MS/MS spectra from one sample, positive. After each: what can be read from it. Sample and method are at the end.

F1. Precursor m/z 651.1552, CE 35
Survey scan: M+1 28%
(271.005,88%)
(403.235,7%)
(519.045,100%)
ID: Ion formula C29H31O17+; adduct and structure open. A better scan would help confirm this. Elutes at 48.1 min.

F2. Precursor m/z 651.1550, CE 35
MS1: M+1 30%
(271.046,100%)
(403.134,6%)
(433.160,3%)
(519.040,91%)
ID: Ion formula C29H31O17+; adduct and structure open. A better scan would help confirm this. Elutes at 48.1 min.

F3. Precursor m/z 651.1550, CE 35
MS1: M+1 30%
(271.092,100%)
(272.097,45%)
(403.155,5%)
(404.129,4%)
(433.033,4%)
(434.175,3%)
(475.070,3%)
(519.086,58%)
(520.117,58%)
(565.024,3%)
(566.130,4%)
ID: Ion formula C29H31O17+; adduct and structure open. A better scan would help confirm this. Some main peaks are unassigned, so the spectrum may be mixed. Elutes at 48.1 min.

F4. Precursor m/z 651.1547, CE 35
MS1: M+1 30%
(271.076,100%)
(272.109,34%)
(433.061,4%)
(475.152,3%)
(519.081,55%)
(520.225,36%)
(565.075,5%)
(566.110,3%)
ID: Ion formula C29H31O17+; adduct and structure open. A better scan would help confirm this. Elutes at 48.1 min.
Peak formulas, by exact mass: 433.061 C16H17O14+; 271.076 C19H11O2+

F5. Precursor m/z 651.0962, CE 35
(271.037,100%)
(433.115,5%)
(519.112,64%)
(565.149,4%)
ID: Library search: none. No confident formula. The spectrum may be mixed. Elutes at 48.1 min.

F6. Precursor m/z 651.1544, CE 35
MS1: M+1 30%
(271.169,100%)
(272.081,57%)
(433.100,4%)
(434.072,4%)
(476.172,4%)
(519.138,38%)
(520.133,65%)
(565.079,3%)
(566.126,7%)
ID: Ion formula C29H31O17+; adduct and structure open. A better scan would help confirm this. Elutes at 48.2 min.

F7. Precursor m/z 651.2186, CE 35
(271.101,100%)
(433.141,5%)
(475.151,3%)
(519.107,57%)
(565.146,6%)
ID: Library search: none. Ranked ion formulas (unconfirmed): C34H39N2O7S2+ (score 0.14, explains 100%). The spectrum may be mixed. Elutes at 48.2 min.

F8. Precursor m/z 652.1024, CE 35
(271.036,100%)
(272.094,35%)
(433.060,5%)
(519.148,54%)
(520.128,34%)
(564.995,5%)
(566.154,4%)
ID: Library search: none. No confident formula. The spectrum may be mixed. Elutes at 48.2 min.

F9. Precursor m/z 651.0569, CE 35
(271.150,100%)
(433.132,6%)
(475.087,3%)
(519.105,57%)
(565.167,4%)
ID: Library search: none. Ranked ion formulas (unconfirmed): C17H25N4O19P2+ (score 0.47, explains 92%). The spectrum may be mixed. Elutes at 48.3 min.

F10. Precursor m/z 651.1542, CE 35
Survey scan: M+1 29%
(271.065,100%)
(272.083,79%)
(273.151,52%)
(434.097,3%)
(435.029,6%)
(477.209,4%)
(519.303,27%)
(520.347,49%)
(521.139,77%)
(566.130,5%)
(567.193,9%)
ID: Ion formula C29H31O17+; adduct and structure open. A better scan would help confirm this. Elutes at 48.4 min.

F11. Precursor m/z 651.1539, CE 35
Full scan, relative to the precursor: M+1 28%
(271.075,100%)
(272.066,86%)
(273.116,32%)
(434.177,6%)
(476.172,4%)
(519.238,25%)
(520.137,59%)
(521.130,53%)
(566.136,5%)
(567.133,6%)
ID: Ion formula C29H31O17+; adduct and structure open. A better scan would help confirm this. Elutes at 48.4 min.
Peak formulas, by exact mass: 567.133 C25H27O15+ (loss of C4H4O2); 521.130 C24H25O13+; 520.137 C28H24O10+•; 271.075 C19H11O2+

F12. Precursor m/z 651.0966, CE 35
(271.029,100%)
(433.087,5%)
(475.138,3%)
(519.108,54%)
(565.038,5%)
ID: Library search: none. No confident formula. The spectrum may be mixed. Elutes at 48.6 min.

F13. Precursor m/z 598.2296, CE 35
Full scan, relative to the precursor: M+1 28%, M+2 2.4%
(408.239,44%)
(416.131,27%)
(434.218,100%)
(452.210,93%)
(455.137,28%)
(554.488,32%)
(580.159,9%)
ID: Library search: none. No confident formula. Elutes at 48.6 min.

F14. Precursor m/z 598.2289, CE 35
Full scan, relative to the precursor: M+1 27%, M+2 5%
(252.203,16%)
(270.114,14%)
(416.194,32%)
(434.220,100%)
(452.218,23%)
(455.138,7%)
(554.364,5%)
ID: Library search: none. No confident formula. Elutes at 48.6 min.

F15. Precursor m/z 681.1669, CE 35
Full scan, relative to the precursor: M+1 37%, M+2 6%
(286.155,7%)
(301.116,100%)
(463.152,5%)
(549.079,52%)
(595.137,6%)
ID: Tentative composition C30H33O18+. A better scan would help confirm this. Some main peaks are unassigned, so the spectrum may be mixed. Elutes at 48.7 min.

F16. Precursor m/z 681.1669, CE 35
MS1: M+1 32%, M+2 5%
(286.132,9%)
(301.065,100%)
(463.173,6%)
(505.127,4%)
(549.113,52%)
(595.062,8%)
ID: Tentative composition C30H33O18+. A better scan would help confirm this. Elutes at 48.7 min.
Peak formulas, by exact mass: 463.173 C27H27O7+
Possible structures for C30H32O18 [M+H]+ (probability): Chrysoeriol 7-O-(6''-malonyl-apiosyl-glucoside), COc1cc(-c2cc(=O)c3c(O)cc(OC4OC(COC(=O)CC(=O)O)C(O)C(O)C4OC4OCC(O)(CO)C4O)cc3o2)ccc1O 0.10; other 0.90

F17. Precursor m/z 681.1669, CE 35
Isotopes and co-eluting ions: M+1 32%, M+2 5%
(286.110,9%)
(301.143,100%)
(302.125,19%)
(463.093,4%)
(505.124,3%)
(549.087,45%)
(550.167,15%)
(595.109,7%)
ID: Tentative composition C30H33O18+. A better scan would help confirm this. Elutes at 48.7 min.
Peak formulas, by exact mass: 595.109 C29H23O14+ (loss of CH10O4); 550.167 C26H30O13+•; 549.087 C24H21O15+; 463.093 C14H23O17+; 301.143 C18H21O4+
Possible structures for C30H32O18 [M+H]+ (probability): Chrysoeriol 7-O-(6''-malonyl-apiosyl-glucoside), COc1cc(-c2cc(=O)c3c(O)cc(OC4OC(COC(=O)CC(=O)O)C(O)C(O)C4OC4OCC(O)(CO)C4O)cc3o2)ccc1O 0.10; other 0.90

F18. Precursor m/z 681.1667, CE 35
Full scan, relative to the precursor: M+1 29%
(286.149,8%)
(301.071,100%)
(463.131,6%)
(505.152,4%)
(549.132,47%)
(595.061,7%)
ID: Ion C30H33O18+, likely [M+H]+ of C30H32O18; structure open. Elutes at 48.7 min.
Peak formulas, by exact mass: 301.071 C16H13O6+

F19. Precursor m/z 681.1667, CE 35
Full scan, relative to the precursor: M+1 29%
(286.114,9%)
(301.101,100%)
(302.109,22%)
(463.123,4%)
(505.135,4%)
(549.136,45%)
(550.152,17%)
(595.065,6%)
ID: Tentative composition C30H33O18+. A better scan would help confirm this. Elutes at 48.7 min.
Peak formulas, by exact mass: 463.123 C22H23O11+; 302.109 C24H14+•; 301.101 C24H13+
Possible structures for C30H32O18 [M+H]+ (probability): Chrysoeriol 7-O-(6''-malonyl-apiosyl-glucoside), COc1cc(-c2cc(=O)c3c(O)cc(OC4OC(COC(=O)CC(=O)O)C(O)C(O)C4OC4OCC(O)(CO)C4O)cc3o2)ccc1O 0.10; other 0.90

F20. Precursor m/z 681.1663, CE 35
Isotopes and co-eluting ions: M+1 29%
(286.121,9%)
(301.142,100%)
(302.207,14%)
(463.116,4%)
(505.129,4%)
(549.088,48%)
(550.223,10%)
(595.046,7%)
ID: Tentative composition C30H33O18+. A better scan would help confirm this. Elutes at 48.7 min.

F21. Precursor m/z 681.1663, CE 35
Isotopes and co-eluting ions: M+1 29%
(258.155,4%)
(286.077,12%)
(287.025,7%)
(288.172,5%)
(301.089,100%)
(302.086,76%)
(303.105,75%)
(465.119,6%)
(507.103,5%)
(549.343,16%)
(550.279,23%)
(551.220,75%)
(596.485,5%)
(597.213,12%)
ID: Tentative composition C30H33O18+. A better scan would help confirm this. Elutes at 48.8 min.

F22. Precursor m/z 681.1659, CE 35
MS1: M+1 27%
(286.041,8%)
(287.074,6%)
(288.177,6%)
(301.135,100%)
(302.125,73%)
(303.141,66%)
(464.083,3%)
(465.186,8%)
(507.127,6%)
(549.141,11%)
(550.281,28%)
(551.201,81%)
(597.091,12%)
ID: Tentative composition C30H33O18+. A better scan would help confirm this. Some main peaks are unassigned, so the spectrum may be mixed. Elutes at 48.8 min.

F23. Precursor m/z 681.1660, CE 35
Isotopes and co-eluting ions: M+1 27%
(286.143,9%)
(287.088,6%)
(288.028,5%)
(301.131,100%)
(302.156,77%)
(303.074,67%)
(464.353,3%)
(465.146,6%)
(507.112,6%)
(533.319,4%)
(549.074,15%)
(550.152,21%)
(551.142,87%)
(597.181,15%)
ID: Tentative composition C30H33O18+. A better scan would help confirm this. Elutes at 48.8 min.

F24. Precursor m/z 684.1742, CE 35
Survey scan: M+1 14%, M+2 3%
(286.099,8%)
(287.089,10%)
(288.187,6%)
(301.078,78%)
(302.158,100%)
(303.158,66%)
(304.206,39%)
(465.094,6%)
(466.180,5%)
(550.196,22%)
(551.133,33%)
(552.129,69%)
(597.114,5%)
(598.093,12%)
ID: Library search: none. Ranked ion formulas (unconfirmed): C43H27FN3O3S+ (score 0.22, explains 96%). Elutes at 48.9 min.

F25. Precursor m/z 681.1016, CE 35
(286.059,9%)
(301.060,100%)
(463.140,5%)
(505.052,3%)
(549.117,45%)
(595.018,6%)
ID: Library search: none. Ranked ion formulas (unconfirmed): C20H30N2O22P+ (score 0.12, explains 96%). The spectrum may be mixed. Elutes at 49.1 min.

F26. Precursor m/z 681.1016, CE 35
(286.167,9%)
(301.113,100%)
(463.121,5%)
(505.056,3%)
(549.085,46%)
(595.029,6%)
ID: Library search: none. Ranked ion formulas (unconfirmed): C20H30N2O22P+ (score 0.11, explains 100%). The spectrum may be mixed. Elutes at 49.2 min.

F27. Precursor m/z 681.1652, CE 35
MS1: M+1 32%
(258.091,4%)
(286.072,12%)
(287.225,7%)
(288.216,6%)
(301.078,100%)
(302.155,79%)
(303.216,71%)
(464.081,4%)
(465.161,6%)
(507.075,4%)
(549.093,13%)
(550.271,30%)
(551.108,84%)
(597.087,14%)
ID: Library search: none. Ranked ion formulas (unconfirmed): C24H34N4O17P+ (score 0.09, explains 87%). Elutes at 49.2 min.

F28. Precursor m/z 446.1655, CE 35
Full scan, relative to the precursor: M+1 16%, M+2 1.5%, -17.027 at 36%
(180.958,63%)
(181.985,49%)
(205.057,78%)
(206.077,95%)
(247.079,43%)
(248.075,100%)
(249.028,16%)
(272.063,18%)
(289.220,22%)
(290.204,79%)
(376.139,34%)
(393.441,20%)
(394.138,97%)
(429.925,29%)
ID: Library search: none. Ranked ion formulas (unconfirmed): C16H30N3NaO8P+ (score 0.54, explains 68%). Top candidate: [M+Na]+ of C16H30N3O8P. Under C16H30N3NaO8P+: fragment formulas: 394.138 C14H25N3O8P+, 272.063 C6H15N3O7P+, 249.028 C7H10N2O6P+, 206.077 C6H12N3O5+, 181.985 C3H5NO6P+. Elutes at 49.5 min.

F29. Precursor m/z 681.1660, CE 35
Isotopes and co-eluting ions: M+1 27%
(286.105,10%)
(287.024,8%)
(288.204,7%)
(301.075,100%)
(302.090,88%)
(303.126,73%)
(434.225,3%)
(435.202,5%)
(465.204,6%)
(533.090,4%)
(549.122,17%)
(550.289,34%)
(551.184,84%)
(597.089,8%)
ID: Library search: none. Ranked ion formulas (unconfirmed): C22H39N2O18P2+ (score 0.10, explains 88%). Mass differences fit C5H8O4 to 549.122. Elutes at 49.7 min.

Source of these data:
Listed for the study as a whole: Petroselinum crispum, blank sample
Instrument: LTQ-FT (Thermo Fisher Scientific)
Run details: organism: Petroselinum crispum; cultivar: Paramount; tissue: shoot; treatment: greenhouse grown, 34S labeled
Data set: LC-MS analysis of parsley
